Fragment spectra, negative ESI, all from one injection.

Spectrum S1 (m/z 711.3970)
59.0138 9 C2H3O2-
489.3224 100 C29H45O6-
490.3259 19
Assignment: Ion C37H59O13-, likely [M+CH3COO]- of C35H56O11; structure open. Confidence 0.74. Collision energy 27.5.

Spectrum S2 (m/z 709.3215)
59.0138 8 C2H3O2-
71.0138 10 C3H3O2-
101.0245 5 C4H5O3-
109.0660 14 C7H9O-
163.1127 7 C11H15O-
183.1391 17 C11H19O2-
207.1027 41 C12H15O3-
209.1182 8 C12H17O3-
211.1340 100 C12H19O3-
212.1369 7
225.1133 22 C12H17O4-
235.0829 5 C9H15O7-
253.0926 10 C9H17O8-
401.2328 6 C18H38ClO7-
461.2052 7
637.3203 7
655.3337 12 C33H51O13- (H3ClO lost)
656.3411 5
Assignment: A weak lead: MGDG 24:4;O4, C33H54O14, [M+Cl]-. Confidence 0.51. Collision energy 27.5.

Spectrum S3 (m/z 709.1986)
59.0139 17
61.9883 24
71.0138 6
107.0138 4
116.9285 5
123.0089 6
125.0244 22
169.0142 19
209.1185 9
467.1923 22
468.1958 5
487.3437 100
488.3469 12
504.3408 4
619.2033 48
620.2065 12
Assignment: Ion formula probably C32H37O18-. Collision energy 27.5.

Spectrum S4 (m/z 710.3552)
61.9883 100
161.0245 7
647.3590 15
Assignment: Ranked ion formulas (unconfirmed): C39H52NO11- (score 0.65, explains 87%). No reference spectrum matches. Collision energy 27.5.

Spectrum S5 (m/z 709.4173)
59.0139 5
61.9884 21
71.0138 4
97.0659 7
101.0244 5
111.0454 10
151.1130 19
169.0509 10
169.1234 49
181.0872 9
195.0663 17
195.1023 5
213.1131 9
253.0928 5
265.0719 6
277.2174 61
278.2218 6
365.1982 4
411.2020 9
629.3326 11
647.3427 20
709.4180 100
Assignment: Low-mass fragments fit 169.1234 C10H17O2-, 169.0509 C8H9O4-, 151.1130 C10H15O-, 111.0454 C6H7O2-, 101.0244 C4H5O3-, 97.0659 C6H9O-, 71.0138 C3H3O2-, 59.0139 C2H3O2-. No formula scored well. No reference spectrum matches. Collision energy 27.5.

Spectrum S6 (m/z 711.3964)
59.0138 5 C2H3O2-
73.0296 7 C3H5O2-
489.3222 100 C29H45O6-
490.3254 16
531.3340 5 C31H47O7- (C6H12O6 lost)
Assignment: Ion C37H59O13-, likely [M+CH3COO]- of C35H56O11; structure open. Confidence 0.74. Collision energy 27.5.

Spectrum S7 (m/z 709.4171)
59.0138 28 C2H3O2-
61.9884 5
71.0139 5 C3H3O2-
73.0296 8 C3H5O2-
455.3177 4 C29H43O4-
487.3035 81
487.3442 100 C30H47O5-
488.3064 15
488.3495 17
501.3216 17 C30H45O6-
529.3188 11 C31H45O7- (C7H16O5 lost)
Assignment: Ion C38H61O12-, likely [M+CH3COO]- of C36H58O10; structure open. Class: Prenol lipids. Confidence 0.84. Collision energy 27.5.
Chance of each structure for C36H58O10 [M+CH3COO]-: Pedunculoside, CC1CCC2(C(=O)OC3OC(CO)C(O)C(O)C3O)CCC3(C)C(=CCC4C5(C)CCC(O)C(C)(CO)C5CCC43C)C2C1(C)O (6%) | Arjunglucoside II, CC1(C)CCC2(C(=O)OC3OC(CO)C(O)C(O)C3O)CCC3(C)C(=CCC4C5(C)CC(O)C(O)C(C)(CO)C5CCC43C)C2C1 (5%) | not listed (89%)

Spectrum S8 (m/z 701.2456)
61.9884 37
71.0138 12 C3H3O2-
108.0219 13 C6H4O2-•
109.0296 9 C6H5O2-
123.0453 20 C7H7O2-
125.0245 15 C6H5O3-
136.0167 31 C7H4O3-•
137.0246 13 C7H5O3-
151.0038 15
151.0401 47 C8H7O3-
152.0118 21 C7H4O4-•
164.0483 10
166.0273 16 C8H6O4-•
167.0351 51 C8H7O4-
181.0510 16 C9H9O4-
299.9911 13
311.0771 100 C14H15O8-
315.0145 11
326.1158 11 C19H18O5-•
359.1501 19 C20H23O6-
375.1443 16 C20H23O7-
701.2471 52 C35H41O15- precursor
Assignment: Ion formula probably C35H41O15-. Confidence 0.89. Collision energy 27.5.

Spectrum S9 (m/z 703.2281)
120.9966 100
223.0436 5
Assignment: Ranked ion formulas (unconfirmed): C31H43O16S- (score 0.12, explains 95%). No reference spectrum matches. Collision energy 27.5.

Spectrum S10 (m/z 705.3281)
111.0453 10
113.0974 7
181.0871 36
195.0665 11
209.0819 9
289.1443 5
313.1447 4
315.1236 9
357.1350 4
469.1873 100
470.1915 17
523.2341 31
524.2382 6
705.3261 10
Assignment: Ranked ion formulas (unconfirmed): C40H49O11- (score 0.78, explains 93%). If right, neutral C40H50O11, [M-H]-. If C40H49O11-: main product ions: 523.2341 C30H35O8-, 469.1873 C26H29O8-, 357.1350 C20H21O6-, 315.1236 C18H19O5-, 313.1447 C19H21O4-, 289.1443 C17H21O4-, 209.0819 C11H13O4-, 195.0665 C10H11O4-, 181.0871 C10H13O3-, 113.0974 C7H13O-, 111.0453 C6H7O2-. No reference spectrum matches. Collision energy 27.5.

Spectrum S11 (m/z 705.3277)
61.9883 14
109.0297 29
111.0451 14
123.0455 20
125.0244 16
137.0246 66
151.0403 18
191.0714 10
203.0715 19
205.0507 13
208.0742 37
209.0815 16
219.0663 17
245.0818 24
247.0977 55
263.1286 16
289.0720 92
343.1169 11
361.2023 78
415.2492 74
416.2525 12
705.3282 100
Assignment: Ranked ion formulas (unconfirmed): C40H49O11- (score 0.78, explains 93%). If C40H49O11-: main product ions: 415.2492 C25H35O5-, 361.2023 C21H29O5-, 289.0720 C15H13O6-, 263.1286 C15H19O4-, 247.0977 C14H15O4-, 245.0818 C14H13O4-, 219.0663 C12H11O4-, 209.0815 C11H13O4-, 205.0507 C11H9O4-, 203.0715 C12H11O3-, 191.0714 C11H11O3-, 151.0403 C8H7O3-, 137.0246 C7H5O3-, 125.0244 C6H5O3-, 123.0455 C7H7O2-, 111.0451 C6H7O2-, 109.0297 C6H5O2-. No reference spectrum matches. Collision energy 27.5.

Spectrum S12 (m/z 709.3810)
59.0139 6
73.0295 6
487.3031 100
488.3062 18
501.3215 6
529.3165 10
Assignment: Composition C37H57O13-; not identified further. Collision energy 27.5.

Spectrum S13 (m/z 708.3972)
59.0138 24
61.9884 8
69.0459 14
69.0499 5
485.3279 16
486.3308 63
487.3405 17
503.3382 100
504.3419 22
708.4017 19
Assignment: Low-mass fragments fit 69.0459 C3H5N2-, 59.0138 C2H3O2-. Ranked ion formulas (unconfirmed): C38H54N5O8- (score 0.10, explains 91%). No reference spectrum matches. Collision energy 27.5.

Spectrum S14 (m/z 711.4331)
59.0138 7 C2H3O2-
61.9884 4
73.0295 4 C3H5O2-
489.3590 100 C30H49O5-
490.3624 19
Assignment: Ion C38H63O12-, likely [M+CH3COO]- of C36H60O10; structure open. Class: Prenol lipids. Confidence 0.85. Collision energy 27.5.

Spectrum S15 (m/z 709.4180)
59.0138 46 C2H3O2-
61.9883 9
487.3433 100 C30H47O5-
488.3470 19
Assignment: [M+CH3COO]- of C36H58O10; a weak lead is Rosamultin, CC1CCC2(C(=O)OC3OC(CO)C(O)C(O)C3O)CCC3(C)C(=CCC4C5(C)CC(O)C(O)C(C)(C)C5CCC43C)C2C1(C)O or something close to it. Class: Prenol lipids. Confidence 0.66. Collision energy 27.5.
Chance of each structure for C36H58O10 [M+CH3COO]-: Pedunculoside, CC1CCC2(C(=O)OC3OC(CO)C(O)C(O)C3O)CCC3(C)C(=CCC4C5(C)CCC(O)C(C)(CO)C5CCC43C)C2C1(C)O (19%) | Arjunglucoside II, CC1(C)CCC2(C(=O)OC3OC(CO)C(O)C(O)C3O)CCC3(C)C(=CCC4C5(C)CC(O)C(O)C(C)(CO)C5CCC43C)C2C1 (17%) | Rosamultin, CC1CCC2(C(=O)OC3OC(CO)C(O)C(O)C3O)CCC3(C)C(=CCC4C5(C)CC(O)C(O)C(C)(C)C5CCC43C)C2C1(C)O (9%) | CC1(C)CCC2(C(=O)OC3OC(CO)C(O)C(O)C3O)CCC3(C)C(=CCC4C5(C)CC(O)C(O)C(C)(C)C5CCC43C)C2C1O (6%) | CC1(C)CCC2(C(=O)OC3OC(CO)C(O)C(O)C3O)CCC3(C)C(=CCC4C5(C)CCC(O)C(C)(CO)C5CCC43C)C2C1O (3%) | not listed (46%)

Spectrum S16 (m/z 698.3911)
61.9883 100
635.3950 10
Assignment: Ion formula probably C39H56NO10-. Confidence 0.54. Collision energy 27.5.

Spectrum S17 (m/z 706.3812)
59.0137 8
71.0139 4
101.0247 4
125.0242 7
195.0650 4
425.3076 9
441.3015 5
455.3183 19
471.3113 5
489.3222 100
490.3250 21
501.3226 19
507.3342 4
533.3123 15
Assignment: Ranked ion formulas (unconfirmed): C37H56NO12- (score 0.75, explains 90%). If right, neutral C37H57NO12, [M-H]-. If C37H56NO12-: assigned ions: 533.3123 C30H45O8-, 507.3342 C29H47O7-, 501.3226 C30H45O6-, 489.3222 C29H45O6-, 471.3113 C29H43O5-, 455.3183 C29H43O4-, 441.3015 C28H41O4-, 425.3076 C28H41O3-, 125.0242 C6H5O3-, 101.0247 C4H5O3-, 71.0139 C3H3O2-, 59.0137 C2H3O2-. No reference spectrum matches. Collision energy 27.5.

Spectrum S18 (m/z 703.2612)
123.0089 4
127.0040 4 C5H3O4-
153.0560 25 C8H9O3-
165.0558 5 C9H9O3-
182.0223 10 C8H6O5-•
197.0457 100 C9H9O5-
198.0489 5
341.0878 17 C15H17O9-
361.1656 9 C20H25O6-
Assignment: Ion formula probably C35H43O15-. Confidence 0.60. Collision energy 27.5.

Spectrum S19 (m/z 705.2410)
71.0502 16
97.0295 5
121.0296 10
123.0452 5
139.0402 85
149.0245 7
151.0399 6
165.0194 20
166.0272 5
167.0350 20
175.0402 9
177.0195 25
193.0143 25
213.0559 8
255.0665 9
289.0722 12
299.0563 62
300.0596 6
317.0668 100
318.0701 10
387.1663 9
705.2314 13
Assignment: Ranked ion formulas (unconfirmed): C34H41O16- (score 0.87, explains 97%). If right, neutral C34H42O16, [M-H]-. If C34H41O16-: fragment formulas: 387.1663 C18H27O9-, 317.0668 C16H13O7-, 299.0563 C16H11O6-, 289.0722 C15H13O6-, 255.0665 C15H11O4-, 213.0559 C13H9O3-, 193.0143 C9H5O5-, 177.0195 C9H5O4-, 175.0402 C10H7O3-, 167.0350 C8H7O4-, 165.0194 C8H5O4-, 151.0399 C8H7O3-, 149.0245 C8H5O3-, 139.0402 C7H7O3-, 123.0452 C7H7O2-, 121.0296 C7H5O2-, 97.0295 C5H5O2-, 71.0502 C4H7O-. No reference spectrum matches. Collision energy 27.5.

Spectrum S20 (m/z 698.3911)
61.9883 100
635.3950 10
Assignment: Ion formula probably C39H56NO10-. Confidence 0.54. Collision energy 27.5.

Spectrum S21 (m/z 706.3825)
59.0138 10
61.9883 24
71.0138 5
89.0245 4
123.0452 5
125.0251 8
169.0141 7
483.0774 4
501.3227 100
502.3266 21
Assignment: Low-mass fragments fit 125.0251 C6H5O3-, 59.0138 C2H3O2-. No formula scored well. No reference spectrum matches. Collision energy 27.5.

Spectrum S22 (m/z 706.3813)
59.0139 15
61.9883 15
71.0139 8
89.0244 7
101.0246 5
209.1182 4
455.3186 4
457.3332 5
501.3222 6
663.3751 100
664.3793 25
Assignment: Precursor loses HNCO to 663.3751. Ranked ion formulas (unconfirmed): C37H56NO12- (score 0.71, explains 82%). If C37H56NO12-: assigned ions: 663.3751 C36H55O11-, 501.3222 C30H45O6-, 457.3332 C29H45O4-, 455.3186 C29H43O4-, 209.1182 C12H17O3-, 101.0246 C4H5O3-, 89.0244 C3H5O3-, 71.0139 C3H3O2-, 59.0139 C2H3O2-. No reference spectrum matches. Collision energy 27.5.

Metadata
Species named by the depositors: Callistemon rigidus
Instrument: Q Exactive
Data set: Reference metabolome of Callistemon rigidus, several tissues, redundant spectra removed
